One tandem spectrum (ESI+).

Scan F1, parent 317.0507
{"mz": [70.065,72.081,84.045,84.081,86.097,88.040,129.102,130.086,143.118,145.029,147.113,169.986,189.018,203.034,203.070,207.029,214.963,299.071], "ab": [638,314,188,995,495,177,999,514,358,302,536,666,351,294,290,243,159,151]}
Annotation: Low-mass fragments fit 88.040 C3H6NO2+, 86.097 C5H12N+, 84.081 C5H10N+, 84.045 C4H6NO+, 72.081 C4H10N+, 70.065 C4H8N+. Often a marker: 86.097 (leucine or isoleucine immonium), 84.081 (lysine or pipecolate immonium), 84.045 (glutamate or glutamine fragment); isomers are possible. Observed at 0.2 min.

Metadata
Species: Mus musculus
Acquired on: Q Exactive
Preparation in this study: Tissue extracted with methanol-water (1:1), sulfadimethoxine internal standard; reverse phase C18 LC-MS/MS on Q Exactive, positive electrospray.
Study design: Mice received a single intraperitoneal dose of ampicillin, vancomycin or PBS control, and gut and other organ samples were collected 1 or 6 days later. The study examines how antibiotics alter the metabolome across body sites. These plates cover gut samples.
Extract: methanol-water (1:1)
Method: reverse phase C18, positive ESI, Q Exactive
Title: ABX 3D Mouse Plates 1-16
